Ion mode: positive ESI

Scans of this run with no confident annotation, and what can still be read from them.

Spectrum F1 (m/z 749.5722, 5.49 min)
357.2802 <100> = C24H37O2+ / 747.0340 <34> / 339.2681 <31> = C24H35O+ / 358.2818 <30> / 255.2327 <29> = C16H31O2+ / 746.8310 <24> / 747.2372 <21> / 375.2901 <19> = C24H39O3+
133.0863 <15> / 747.4349 <12> / 177.1101 <10> / 89.0595 <10> / 340.2735 <9> / 188.1028 <9> / 746.6385 <9> / 359.2850 <9>
720.4213 <8> / 144.0764 <7>
Best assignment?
Ion formula probably C48H77O6+.

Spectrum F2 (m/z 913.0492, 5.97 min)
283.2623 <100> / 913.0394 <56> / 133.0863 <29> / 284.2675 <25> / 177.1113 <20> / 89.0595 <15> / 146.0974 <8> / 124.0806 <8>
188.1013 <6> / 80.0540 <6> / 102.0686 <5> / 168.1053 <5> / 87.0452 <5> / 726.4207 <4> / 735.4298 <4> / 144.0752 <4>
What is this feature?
Low-mass fragments fit 146.0974 C10H12N+, 133.0863 C6H13O3+, 89.0595 C4H9O2+. Possible markers: 133.0863 (polyethylene glycol unit), 89.0595 (polyethylene glycol unit). No formula scored well. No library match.

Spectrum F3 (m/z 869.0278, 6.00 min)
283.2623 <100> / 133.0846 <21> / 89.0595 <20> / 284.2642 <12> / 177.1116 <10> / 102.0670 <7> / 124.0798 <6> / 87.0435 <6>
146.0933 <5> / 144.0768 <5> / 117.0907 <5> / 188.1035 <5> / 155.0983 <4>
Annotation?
Low-mass fragments fit 144.0768 C5H10N3O2+, 89.0595 C4H9O2+, 87.0435 C4H7O2+. Possible markers: 89.0595 (polyethylene glycol unit). No formula scored well. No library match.

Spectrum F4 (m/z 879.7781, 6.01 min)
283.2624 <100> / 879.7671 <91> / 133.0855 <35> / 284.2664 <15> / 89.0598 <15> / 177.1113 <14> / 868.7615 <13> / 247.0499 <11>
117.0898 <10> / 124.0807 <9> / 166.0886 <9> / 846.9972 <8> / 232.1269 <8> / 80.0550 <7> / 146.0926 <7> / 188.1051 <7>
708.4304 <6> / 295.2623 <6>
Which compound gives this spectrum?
Low-mass fragments fit 146.0926 C5H12N3O2+, 89.0598 C4H9O2+. No formula scored well. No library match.

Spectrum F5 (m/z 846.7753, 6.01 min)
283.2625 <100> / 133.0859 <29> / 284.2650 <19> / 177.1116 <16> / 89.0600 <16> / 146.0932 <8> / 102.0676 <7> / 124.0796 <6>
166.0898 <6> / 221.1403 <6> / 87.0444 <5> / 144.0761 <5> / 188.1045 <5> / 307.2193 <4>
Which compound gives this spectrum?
Low-mass fragments fit 89.0600 C4H9O2+, 87.0444 C4H7O2+. Possible markers: 89.0600 (polyethylene glycol unit). No formula scored well. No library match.

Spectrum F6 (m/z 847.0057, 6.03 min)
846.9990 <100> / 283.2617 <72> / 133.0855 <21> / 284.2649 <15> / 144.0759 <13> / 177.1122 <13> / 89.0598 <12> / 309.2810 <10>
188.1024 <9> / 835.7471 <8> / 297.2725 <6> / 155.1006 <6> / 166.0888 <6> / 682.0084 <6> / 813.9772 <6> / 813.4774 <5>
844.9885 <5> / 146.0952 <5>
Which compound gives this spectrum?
Low-mass fragments fit 89.0598 C4H9O2+. Possible markers: 89.0598 (polyethylene glycol unit). No formula scored well. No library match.

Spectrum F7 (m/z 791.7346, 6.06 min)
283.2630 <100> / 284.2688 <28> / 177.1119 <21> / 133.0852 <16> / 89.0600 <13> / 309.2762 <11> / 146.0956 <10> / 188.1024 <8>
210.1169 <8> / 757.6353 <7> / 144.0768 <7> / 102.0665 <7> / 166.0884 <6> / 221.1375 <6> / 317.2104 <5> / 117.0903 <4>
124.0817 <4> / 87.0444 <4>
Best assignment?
Low-mass fragments fit 144.0768 C5H10N3O2+, 89.0600 C4H9O2+. No formula scored well. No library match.

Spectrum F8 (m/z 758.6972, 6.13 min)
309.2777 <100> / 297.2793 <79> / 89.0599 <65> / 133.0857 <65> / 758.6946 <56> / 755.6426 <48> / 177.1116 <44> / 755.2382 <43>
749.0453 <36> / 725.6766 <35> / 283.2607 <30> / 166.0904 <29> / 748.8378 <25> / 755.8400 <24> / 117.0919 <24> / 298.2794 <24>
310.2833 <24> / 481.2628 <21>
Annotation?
Low-mass fragments fit 117.0919 C6H13O2+, 89.0599 C4H9O2+. Possible markers: 89.0599 (polyethylene glycol unit). No formula scored well. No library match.

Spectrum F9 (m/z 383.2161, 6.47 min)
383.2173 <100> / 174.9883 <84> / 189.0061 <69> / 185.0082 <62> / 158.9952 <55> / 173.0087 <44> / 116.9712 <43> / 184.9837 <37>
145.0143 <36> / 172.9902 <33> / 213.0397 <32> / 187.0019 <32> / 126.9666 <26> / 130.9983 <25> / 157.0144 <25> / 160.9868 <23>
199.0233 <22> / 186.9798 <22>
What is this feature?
Low-mass fragments fit 173.0087 C6H5O6+. No formula scored well. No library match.

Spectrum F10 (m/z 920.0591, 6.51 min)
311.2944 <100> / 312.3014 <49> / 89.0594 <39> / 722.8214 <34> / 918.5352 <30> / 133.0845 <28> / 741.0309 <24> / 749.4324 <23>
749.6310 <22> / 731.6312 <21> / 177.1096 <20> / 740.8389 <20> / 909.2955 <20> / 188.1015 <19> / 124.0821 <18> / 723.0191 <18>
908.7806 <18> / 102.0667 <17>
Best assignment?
Low-mass fragments fit 89.0594 C4H9O2+. Possible markers: 89.0594 (polyethylene glycol unit). No formula scored well. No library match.

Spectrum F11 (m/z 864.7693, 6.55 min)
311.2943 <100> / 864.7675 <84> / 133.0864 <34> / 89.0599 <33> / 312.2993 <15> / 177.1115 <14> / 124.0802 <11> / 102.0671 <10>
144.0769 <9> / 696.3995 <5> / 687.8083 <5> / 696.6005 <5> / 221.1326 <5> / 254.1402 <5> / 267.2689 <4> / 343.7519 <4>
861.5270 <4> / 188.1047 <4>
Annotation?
Low-mass fragments fit 144.0769 C5H10N3O2+, 133.0864 C6H13O3+, 89.0599 C4H9O2+. Possible markers: 133.0864 (polyethylene glycol unit), 89.0599 (polyethylene glycol unit). No formula scored well. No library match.

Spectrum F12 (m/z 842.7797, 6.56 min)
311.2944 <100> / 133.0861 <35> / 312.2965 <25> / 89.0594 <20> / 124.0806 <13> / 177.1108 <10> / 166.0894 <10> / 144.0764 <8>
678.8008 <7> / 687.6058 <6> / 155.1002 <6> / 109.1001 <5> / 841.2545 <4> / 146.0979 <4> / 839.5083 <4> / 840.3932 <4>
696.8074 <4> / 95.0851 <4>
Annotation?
Low-mass fragments fit 144.0764 C5H10N3O2+, 133.0861 C6H13O3+, 89.0594 C4H9O2+. Possible markers: 133.0861 (polyethylene glycol unit), 89.0594 (polyethylene glycol unit). No formula scored well. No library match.

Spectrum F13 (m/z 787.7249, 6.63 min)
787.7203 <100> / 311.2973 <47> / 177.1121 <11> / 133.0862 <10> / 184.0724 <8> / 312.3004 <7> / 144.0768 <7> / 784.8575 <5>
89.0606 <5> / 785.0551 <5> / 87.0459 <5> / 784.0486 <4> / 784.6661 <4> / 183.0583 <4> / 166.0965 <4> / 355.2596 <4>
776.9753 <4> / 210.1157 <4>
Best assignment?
Low-mass fragments fit 144.0768 C5H10N3O2+, 133.0862 C6H13O3+, 89.0606 C4H9O2+. Possible markers: 133.0862 (polyethylene glycol unit). No formula scored well. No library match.

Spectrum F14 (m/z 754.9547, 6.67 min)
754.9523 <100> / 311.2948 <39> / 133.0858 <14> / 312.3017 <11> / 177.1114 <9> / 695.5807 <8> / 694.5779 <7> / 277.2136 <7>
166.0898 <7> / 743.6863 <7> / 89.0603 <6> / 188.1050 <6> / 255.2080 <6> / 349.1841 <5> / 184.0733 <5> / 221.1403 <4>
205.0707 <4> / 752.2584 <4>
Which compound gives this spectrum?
Low-mass fragments fit 89.0603 C4H9O2+. Possible markers: 89.0603 (polyethylene glycol unit). No formula scored well. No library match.

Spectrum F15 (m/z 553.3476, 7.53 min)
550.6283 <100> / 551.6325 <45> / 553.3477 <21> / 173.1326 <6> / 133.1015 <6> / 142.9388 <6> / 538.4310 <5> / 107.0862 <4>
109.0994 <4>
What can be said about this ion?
Low-mass fragments fit 173.1326 C13H17+, 133.1015 C10H13+. No formula scored well. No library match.
